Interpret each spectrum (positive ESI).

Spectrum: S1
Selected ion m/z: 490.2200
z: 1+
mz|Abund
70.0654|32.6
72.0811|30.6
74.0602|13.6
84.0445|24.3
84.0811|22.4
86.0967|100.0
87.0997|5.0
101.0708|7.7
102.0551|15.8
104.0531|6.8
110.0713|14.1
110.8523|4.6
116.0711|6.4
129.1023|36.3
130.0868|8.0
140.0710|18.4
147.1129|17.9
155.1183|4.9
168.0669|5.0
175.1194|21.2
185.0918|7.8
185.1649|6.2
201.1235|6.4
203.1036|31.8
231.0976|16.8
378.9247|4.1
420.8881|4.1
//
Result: By mass alone: 147.1129 C6H15N2O2+, 140.0710 C7H10NO2+, 130.0868 C6H12NO2+, 129.1023 C6H13N2O+, 116.0711 C5H10NO2+, 110.0713 C5H8N3+, 102.0551 C4H8NO2+, 101.0708 C4H9N2O+, 86.0967 C5H12N+, 84.0811 C5H10N+, 84.0445 C4H6NO+, 74.0602 C3H8NO+, 72.0811 C4H10N+, 70.0654 C4H8N+. Possible markers: 86.0967 (leucine or isoleucine immonium), 84.0811 (lysine or pipecolate immonium), 84.0445 (glutamate or glutamine fragment). Elutes at 0.6 min.

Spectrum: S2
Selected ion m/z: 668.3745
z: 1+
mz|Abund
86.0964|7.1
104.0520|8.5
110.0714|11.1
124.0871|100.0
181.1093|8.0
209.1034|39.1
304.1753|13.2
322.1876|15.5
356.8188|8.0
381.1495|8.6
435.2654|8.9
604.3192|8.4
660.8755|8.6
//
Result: By mass alone: 124.0871 C6H10N3+, 110.0714 C5H8N3+, 86.0964 C5H12N+. Elutes at 0.6 min.

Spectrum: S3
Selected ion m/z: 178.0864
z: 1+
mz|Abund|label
91.0543|4.1|C7H7+ (loss of C3H5NO2)
119.0493|8.5|C8H7O+ (loss of C2H5NO)
120.0810|7.7|C8H10N+ (loss of C2H2O2)
132.0811|4.5|C9H10N+ (loss of CH2O2)
146.0601|7.7|C9H8NO+ (loss of CH4O)
160.0759|100.0|C10H10NO+ (loss of H2O)
172.9540|9.0|
178.0863|30.2|C10H12NO2+ precursor
//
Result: [M+H]+ of C10H11NO2, probably 5-Hydroxytryptophol, OCCc1c[nH]c2ccc(O)cc12. Elutes at 0.7 min.
Ranked candidates for C10H11NO2 [M+H]+: 5-Hydroxytryptophol, OCCc1c[nH]c2ccc(O)cc12, p=74%; none of these, p=26%

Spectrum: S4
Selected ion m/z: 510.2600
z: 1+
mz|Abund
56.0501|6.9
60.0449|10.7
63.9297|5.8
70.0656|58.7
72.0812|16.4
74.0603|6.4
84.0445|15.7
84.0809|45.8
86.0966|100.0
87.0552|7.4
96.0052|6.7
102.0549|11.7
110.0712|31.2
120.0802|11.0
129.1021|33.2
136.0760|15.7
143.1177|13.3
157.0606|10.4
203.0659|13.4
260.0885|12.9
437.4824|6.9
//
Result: Ranked ion formulas (unconfirmed): C28H36N3O6+ (score 0.36, explains 93%). By mass alone: 157.0606 C6H9N2O3+, 136.0760 C8H10NO+, 129.1021 C6H13N2O+, 110.0712 C5H8N3+, 102.0549 C4H8NO2+, 87.0552 C3H7N2O+, 86.0966 C5H12N+, 84.0809 C5H10N+, 84.0445 C4H6NO+, 74.0603 C3H8NO+, 72.0812 C4H10N+, 70.0656 C4H8N+, 60.0449 C2H6NO+, 56.0501 C3H6N+. Possible markers: 136.0760 (tyrosine immonium), 110.0712 (histidine immonium), 86.0966 (leucine or isoleucine immonium). Elutes at 2.0 min.

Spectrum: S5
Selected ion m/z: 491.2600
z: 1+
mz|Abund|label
70.0655|31.4|C4H8N+
72.0811|26.7|C4H10N+
74.0603|7.2|C3H8NO+
83.0608|6.4|C4H7N2+
84.0445|36.1|C4H6NO+
84.0811|27.4|C5H10N+
86.0965|100.0|C5H12N+
87.0997|4.5|
101.0709|5.0|C4H9N2O+
102.0550|15.2|C4H8NO2+
110.0714|19.8|C5H8N3+
120.0809|17.2|C8H10N+
129.1022|26.5|C6H13N2O+
130.0502|5.5|C5H8NO3+
130.0863|7.3|C6H12NO2+
143.1178|19.9|C7H15N2O+
147.1127|5.5|C6H15N2O2+
171.1129|6.3|C8H15N2O2+
173.1287|8.1|C8H17N2O2+
185.0916|17.0|C8H13N2O3+
195.0773|5.1|
201.1243|5.0|
203.1030|8.3|C8H15N2O4+
230.1143|6.3|C9H16N3O4+
242.1140|16.7|C10H16N3O4+
278.1559|4.1|
346.3743|4.0|
393.4529|4.5|
//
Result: Best ion formula, uncertain: C21H36N6NaO6+. This ion alone may not settle the call. Elutes at 2.1 min.

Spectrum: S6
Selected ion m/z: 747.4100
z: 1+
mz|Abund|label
62.9876|5.0|
70.0655|31.1|C4H8N+
84.0447|5.9|C4H6NO+
84.0810|54.3|C5H10N+
86.0966|100.0|C5H12N+
102.0553|10.1|C4H8NO2+
107.0445|5.7|C2H7N2O3+
129.1024|66.4|C6H13N2O+
129.1103|8.3|
130.0861|12.6|C6H12NO2+
146.0634|8.4|C6H12NOS+
147.1132|10.3|C6H15N2O2+
174.0588|32.5|C7H12NO2S+
203.0684|6.1|C8H7N6O+
231.0607|8.3|C8H11N2O6+
275.2084|7.0|C12H27N4O3+
289.0851|26.6|
360.1230|9.1|
383.6714|7.1|
643.2337|6.8|
//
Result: C32H59N8O10S+; most likely C32H58N8O10S as [M+H]+. No structure assigned. Likely class: Polypeptides. Elutes at 2.2 min.

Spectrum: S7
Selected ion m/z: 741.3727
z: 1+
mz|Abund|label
70.0655|7.1|C4H8N+
72.0810|8.0|C4H10N+
84.0444|5.9|C4H6NO+
86.0967|6.0|C5H12N+
110.0714|100.0|C5H8N3+
155.0927|41.6|C6H11N4O+
249.0987|21.9|
266.1245|24.2|
288.1092|6.8|
326.8145|4.9|
354.7318|4.7|
422.2169|8.1|
//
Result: C31H53N10O9S+; most likely C31H52N10O9S as [M+H]+. No structure assigned. Likely class: Carboxylic acids and derivatives. Elutes at 2.2 min.

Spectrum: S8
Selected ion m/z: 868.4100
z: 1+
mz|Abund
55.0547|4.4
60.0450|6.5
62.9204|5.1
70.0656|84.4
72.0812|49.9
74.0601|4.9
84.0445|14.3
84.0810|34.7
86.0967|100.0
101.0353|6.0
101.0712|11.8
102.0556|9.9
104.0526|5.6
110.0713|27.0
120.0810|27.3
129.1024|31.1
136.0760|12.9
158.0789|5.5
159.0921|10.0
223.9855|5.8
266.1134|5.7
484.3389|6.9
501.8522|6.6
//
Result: By mass alone: 159.0921 C10H11N2+, 136.0760 C8H10NO+, 129.1024 C6H13N2O+, 120.0810 C8H10N+, 110.0713 C5H8N3+, 102.0556 C4H8NO2+, 101.0712 C4H9N2O+, 86.0967 C5H12N+, 84.0810 C5H10N+, 84.0445 C4H6NO+, 72.0812 C4H10N+, 70.0656 C4H8N+, 60.0450 C2H6NO+. Possible markers: 120.0810 (phenylalanine immonium), 110.0713 (histidine immonium), 86.0967 (leucine or isoleucine immonium). Elutes at 4.1 min.

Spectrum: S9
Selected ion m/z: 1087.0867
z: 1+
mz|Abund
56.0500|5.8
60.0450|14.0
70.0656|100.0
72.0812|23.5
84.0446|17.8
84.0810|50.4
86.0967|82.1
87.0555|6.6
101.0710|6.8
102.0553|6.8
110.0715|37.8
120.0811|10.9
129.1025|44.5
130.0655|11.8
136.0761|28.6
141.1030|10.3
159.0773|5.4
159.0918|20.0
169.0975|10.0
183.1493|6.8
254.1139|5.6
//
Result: By mass alone: 169.0975 C8H13N2O2+, 159.0918 C10H11N2+, 141.1030 C7H13N2O+, 136.0761 C8H10NO+, 130.0655 C9H8N+, 129.1025 C6H13N2O+, 120.0811 C8H10N+, 110.0715 C5H8N3+, 102.0553 C4H8NO2+, 101.0710 C4H9N2O+, 87.0555 C3H7N2O+, 86.0967 C5H12N+, 84.0810 C5H10N+, 84.0446 C4H6NO+, 72.0812 C4H10N+, 70.0656 C4H8N+, 60.0450 C2H6NO+, 56.0500 C3H6N+. Possible markers: 159.0918 (tryptophan immonium), 136.0761 (tyrosine immonium), 110.0715 (histidine immonium). Elutes at 4.6 min.

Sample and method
Species: Mus musculus
MS platform: Q Exactive
Material: colon
Extract: methanol-water (1:1)
Method: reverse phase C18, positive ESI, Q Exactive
Project: ABX 3D Mouse Plates 1-16
